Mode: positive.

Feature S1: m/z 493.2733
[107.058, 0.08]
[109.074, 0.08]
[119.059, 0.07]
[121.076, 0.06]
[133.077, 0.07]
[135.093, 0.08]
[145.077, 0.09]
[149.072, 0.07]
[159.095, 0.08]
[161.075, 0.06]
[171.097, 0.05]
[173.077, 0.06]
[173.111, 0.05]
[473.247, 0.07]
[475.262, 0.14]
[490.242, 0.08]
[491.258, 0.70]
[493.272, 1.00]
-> Losses from the precursor: H2O to 475.262. Fragments with one fitting formula: 121.076 C7H9N2+. tR 216 s.

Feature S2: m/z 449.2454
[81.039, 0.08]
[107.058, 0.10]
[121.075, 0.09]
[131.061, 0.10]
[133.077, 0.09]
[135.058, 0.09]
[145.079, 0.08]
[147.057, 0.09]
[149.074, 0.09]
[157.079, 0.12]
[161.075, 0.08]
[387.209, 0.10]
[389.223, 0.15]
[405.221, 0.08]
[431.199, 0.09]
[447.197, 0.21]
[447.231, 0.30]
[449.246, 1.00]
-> Losses from the precursor: C2H4O2 to 389.223. tR 216 s.

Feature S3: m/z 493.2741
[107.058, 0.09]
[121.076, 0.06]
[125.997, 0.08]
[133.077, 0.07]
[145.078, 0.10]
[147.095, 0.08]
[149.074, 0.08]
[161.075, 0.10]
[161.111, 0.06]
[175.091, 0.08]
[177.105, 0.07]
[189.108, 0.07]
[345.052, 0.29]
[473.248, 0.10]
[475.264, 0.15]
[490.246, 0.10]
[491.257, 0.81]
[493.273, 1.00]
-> Fragments with one fitting formula: 121.076 C7H9N2+. tR 217 s.

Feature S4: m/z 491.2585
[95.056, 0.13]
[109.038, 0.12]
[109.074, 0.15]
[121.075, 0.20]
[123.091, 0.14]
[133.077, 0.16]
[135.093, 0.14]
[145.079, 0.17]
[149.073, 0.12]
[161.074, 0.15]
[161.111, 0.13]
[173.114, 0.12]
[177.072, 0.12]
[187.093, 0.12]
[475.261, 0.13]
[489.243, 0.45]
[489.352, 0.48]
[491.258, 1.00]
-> No annotation. tR 219 s.

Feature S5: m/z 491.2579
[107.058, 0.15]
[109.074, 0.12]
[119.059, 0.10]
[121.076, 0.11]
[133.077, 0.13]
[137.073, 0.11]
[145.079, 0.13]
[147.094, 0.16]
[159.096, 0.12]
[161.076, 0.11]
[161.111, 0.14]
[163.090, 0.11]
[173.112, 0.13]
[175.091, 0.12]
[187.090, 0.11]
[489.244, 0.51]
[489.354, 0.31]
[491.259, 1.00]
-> Fragments with one fitting formula: 121.076 C7H9N2+. tR 220 s.

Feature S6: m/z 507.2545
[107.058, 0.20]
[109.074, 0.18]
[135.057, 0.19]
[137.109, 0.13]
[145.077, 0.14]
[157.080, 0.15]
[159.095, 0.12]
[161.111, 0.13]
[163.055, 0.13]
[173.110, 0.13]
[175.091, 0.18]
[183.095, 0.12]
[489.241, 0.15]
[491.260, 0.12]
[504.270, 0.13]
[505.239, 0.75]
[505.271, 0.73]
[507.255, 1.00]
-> No annotation. tR 221 s.

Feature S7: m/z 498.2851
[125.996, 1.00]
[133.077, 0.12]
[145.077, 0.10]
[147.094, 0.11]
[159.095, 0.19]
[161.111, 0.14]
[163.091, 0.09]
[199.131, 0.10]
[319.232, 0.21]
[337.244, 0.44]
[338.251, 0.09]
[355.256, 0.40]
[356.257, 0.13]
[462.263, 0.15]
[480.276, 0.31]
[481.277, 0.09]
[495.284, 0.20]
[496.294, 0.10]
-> Losses from the precursor: 2 H2O to 462.263. tR 222 s.

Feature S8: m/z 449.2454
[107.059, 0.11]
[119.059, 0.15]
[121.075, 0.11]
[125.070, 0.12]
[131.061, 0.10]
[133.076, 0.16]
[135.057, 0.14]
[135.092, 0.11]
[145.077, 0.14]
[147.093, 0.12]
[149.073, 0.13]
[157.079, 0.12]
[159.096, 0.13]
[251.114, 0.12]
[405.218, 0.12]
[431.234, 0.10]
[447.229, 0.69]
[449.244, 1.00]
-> Losses from the precursor: H2O to 431.234. Fragments with one fitting formula: 135.092 C8H11N2+, 133.076 C8H9N2+, 125.070 C6H9N2O+. tR 223 s.

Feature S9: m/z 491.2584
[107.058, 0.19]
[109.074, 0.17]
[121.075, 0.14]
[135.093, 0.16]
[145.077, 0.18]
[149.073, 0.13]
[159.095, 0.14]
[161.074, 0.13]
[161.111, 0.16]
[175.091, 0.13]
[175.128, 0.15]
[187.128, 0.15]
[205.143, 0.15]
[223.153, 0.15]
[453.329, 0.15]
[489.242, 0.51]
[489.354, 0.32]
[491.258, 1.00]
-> Unknown. tR 223 s.

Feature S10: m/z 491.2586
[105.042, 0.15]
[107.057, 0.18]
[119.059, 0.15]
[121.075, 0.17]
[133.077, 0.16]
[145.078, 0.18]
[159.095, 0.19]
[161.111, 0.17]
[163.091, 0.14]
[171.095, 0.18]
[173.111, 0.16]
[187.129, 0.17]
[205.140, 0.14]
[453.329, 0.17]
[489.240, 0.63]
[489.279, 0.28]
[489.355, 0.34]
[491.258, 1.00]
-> Not annotated. tR 224 s.

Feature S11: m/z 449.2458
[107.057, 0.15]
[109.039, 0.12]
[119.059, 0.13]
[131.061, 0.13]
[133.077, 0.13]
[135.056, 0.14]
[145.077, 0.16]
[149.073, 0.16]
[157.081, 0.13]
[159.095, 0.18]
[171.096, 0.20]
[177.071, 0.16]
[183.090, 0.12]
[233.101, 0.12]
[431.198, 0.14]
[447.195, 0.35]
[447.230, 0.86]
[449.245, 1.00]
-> Fragments with one fitting formula: 131.061 C8H7N2+, 109.039 C5H5N2O+. tR 224 s.

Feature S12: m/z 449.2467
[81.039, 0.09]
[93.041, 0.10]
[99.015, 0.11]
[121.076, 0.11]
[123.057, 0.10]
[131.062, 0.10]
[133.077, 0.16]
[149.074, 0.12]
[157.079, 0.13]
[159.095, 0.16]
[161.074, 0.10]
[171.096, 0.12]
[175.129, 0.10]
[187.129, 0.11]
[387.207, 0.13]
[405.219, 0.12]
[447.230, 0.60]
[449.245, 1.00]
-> Fragments with one fitting formula: 121.076 C7H9N2+. tR 226 s.

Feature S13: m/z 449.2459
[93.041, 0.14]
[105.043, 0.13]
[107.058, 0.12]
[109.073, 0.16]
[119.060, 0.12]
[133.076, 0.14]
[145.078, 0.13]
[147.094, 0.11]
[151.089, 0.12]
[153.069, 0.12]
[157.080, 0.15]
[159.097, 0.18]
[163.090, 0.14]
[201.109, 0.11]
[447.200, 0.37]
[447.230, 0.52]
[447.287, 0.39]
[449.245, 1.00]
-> Fragments with one fitting formula: 133.076 C8H9N2+, 119.060 C7H7N2+. tR 227 s.

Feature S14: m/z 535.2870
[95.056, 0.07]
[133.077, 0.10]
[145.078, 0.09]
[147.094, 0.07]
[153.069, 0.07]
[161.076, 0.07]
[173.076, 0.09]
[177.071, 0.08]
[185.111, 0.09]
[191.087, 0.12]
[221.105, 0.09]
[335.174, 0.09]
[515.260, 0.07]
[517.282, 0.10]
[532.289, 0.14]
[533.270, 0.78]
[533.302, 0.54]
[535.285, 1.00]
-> Not annotated. tR 231 s.

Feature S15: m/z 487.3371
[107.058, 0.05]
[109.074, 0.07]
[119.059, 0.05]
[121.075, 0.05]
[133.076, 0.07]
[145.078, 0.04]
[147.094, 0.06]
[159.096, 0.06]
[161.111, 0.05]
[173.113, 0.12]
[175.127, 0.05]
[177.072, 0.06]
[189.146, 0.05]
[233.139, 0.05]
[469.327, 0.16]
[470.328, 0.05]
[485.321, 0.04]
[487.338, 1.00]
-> Losses from the precursor: H2O to 469.327. Fragments with one fitting formula: 133.076 C8H9N2+. tR 233 s.

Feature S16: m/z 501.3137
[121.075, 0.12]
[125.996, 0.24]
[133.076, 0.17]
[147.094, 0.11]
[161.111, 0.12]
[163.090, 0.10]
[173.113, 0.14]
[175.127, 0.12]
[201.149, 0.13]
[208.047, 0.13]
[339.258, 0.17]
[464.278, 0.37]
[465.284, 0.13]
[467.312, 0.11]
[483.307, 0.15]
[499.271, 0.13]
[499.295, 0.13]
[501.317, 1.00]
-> Fragments with one fitting formula: 133.076 C8H9N2+. tR 234 s.

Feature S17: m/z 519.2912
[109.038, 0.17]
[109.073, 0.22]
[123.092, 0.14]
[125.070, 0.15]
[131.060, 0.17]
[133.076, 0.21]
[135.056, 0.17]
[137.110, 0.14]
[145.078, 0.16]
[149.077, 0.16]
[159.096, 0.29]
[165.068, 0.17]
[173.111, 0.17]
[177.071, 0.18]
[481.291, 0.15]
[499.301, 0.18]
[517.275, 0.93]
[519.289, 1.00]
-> Fragments with one fitting formula: 133.076 C8H9N2+. tR 235 s.

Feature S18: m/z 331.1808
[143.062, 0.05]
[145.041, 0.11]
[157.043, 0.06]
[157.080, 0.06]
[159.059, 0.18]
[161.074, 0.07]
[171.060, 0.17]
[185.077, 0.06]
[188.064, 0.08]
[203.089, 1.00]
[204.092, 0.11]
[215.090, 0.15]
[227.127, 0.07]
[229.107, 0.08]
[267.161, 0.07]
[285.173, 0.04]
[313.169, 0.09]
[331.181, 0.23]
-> Tentative formulas, best first: C14H27N4O3S+, score 0.67. Top candidate: [M+H]+ of C14H26N4O3S. Assuming C14H27N4O3S+: fragments: 313.169 C14H25N4O2S+, 161.074 C6H13N2OS+, 159.059 C6H11N2OS+, 157.080 C7H13N2S+, 157.043 C6H9N2OS+. tR 240 s.

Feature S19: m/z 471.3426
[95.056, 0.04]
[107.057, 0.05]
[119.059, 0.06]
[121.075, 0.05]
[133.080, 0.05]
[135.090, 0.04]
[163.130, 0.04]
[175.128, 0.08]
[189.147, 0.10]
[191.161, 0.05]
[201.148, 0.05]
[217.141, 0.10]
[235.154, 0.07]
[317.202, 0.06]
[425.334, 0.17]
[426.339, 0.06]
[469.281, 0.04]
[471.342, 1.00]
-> No annotation. tR 309 s.

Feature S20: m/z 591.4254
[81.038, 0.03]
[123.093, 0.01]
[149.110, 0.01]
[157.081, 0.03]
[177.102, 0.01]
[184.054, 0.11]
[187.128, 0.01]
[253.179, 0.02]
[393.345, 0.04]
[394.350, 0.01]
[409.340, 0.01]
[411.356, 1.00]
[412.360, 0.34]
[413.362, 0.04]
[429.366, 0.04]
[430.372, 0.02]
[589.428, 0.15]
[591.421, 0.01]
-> Tentative composition C35H59O7+. A better scan would help confirm this. Some main peaks are unassigned, so the spectrum may be mixed. tR 361 s.

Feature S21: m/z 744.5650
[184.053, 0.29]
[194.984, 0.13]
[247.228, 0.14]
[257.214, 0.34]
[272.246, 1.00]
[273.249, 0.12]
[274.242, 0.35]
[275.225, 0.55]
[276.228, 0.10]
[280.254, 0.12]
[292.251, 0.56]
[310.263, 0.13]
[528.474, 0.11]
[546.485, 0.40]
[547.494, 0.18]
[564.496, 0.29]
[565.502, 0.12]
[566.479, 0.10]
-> Tentative composition C41H78NO10+. tR 382 s.

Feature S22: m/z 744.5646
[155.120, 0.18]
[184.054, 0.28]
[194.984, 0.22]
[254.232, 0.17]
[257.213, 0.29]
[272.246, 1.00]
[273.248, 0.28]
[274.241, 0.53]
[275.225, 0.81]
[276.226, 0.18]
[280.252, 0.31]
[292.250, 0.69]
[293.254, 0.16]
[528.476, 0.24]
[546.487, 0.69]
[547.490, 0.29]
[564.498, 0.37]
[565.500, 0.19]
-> Tentative composition C41H78NO10+. tR 384 s.

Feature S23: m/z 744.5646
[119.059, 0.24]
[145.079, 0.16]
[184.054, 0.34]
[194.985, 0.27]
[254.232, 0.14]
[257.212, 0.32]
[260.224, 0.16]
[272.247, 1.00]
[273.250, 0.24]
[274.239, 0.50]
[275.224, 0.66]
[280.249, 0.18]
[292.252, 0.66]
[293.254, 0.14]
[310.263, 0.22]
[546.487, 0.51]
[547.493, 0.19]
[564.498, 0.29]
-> Tentative composition C41H78NO10+. Some main peaks are unassigned, so the spectrum may be mixed. tR 386 s.

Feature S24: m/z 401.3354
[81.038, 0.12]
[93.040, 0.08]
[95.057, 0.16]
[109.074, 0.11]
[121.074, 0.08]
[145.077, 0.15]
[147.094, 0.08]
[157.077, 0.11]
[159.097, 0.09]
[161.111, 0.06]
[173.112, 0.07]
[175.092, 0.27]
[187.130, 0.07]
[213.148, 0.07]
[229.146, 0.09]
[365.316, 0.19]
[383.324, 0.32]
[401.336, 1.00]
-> Losses from the precursor: H2O to 383.324. tR 397 s.

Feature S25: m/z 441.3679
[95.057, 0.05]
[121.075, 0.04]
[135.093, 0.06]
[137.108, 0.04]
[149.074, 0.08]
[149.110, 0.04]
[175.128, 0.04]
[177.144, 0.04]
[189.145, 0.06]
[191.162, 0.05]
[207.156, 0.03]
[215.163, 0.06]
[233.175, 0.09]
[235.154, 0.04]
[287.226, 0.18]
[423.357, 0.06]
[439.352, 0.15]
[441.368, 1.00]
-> Losses from the precursor: H2O to 423.357. tR 399 s.

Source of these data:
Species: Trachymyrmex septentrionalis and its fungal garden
Instrument: impact HD
Latitude and longitude as deposited: 34.70 N, 78.62 W
Extract: dichloromethane:methanol 2:1
Material: fungus garden
Chamber: top
Title: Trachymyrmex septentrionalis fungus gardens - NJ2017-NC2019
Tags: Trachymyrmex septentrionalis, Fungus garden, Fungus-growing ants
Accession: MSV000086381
